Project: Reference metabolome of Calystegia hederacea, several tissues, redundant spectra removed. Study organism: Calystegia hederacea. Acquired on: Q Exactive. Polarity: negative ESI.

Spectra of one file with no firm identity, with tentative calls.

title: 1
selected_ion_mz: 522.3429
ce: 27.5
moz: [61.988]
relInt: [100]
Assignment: Candidate ion formulas, none certain: C29H48NO7- (score 0.43, explains 56%).

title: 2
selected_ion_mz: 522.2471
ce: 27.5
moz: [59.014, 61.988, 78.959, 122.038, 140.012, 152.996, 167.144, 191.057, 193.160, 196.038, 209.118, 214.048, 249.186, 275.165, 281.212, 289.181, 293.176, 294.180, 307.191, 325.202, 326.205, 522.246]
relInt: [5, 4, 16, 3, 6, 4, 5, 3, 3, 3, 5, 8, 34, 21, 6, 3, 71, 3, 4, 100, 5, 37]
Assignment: Ion C23H41NO10P-, likely [M-H]- of C23H42NO10P; structure open.

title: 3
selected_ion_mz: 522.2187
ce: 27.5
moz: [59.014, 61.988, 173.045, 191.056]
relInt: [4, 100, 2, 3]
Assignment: Candidate ion formulas, none certain: C22H36NO13- (score 0.89, explains 91%).

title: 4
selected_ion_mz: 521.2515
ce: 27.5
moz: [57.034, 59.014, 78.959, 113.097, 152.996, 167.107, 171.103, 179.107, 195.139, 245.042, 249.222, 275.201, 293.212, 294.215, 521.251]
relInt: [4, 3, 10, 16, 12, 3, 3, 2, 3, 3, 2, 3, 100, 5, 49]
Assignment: Tentatively the lipid LPG 18:3;O (C24H43O10P, [M-H]-). (p = 0.87).
Annotated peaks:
  78.959: O3P-
  113.097: C7H13O-
  152.996: C3H6O5P-
  293.212: C18H29O3-
  521.251: C24H42O10P- precursor

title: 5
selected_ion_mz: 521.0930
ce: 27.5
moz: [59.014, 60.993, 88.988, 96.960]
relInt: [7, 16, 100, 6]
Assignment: Best ion formula, uncertain: C23H21O14-. (p = 0.52).
Annotated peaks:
  59.014: C2H3O2-
  60.993: CHO3-
  88.988: C2HO4-

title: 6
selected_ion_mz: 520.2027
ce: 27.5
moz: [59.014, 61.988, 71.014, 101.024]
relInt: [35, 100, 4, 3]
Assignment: Fragments with one fitting formula: 59.014 C2H3O2-. Candidate ion formulas, none certain: C22H34NO13- (score 0.76, explains 100%).

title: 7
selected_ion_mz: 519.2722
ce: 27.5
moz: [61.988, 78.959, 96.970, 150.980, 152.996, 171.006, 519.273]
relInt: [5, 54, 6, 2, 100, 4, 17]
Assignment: Ion C25H44O9P-, likely [M-H]- of C25H45O9P; structure open. Likely class: Glycerophospholipids. (p = 0.89).
Annotated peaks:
  78.959: O3P-
  96.970: H2O4P-
  152.996: C3H6O5P-
  171.006: C3H8O6P-
  519.273: C25H44O9P- precursor

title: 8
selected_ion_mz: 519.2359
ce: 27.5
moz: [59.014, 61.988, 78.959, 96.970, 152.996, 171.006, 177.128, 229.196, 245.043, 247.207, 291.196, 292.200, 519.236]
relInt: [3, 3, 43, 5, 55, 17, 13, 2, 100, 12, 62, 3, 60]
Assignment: Best ion formula, uncertain: C24H40O10P-. (p = 0.51).
Annotated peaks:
  78.959: O3P-
  96.970: H2O4P-
  152.996: C3H6O5P-
  171.006: C3H8O6P-
  177.128: C12H17O-
  245.043: C6H14O8P-
  247.207: C17H27O-
  291.196: C18H27O3-
  519.236: C24H40O10P- precursor
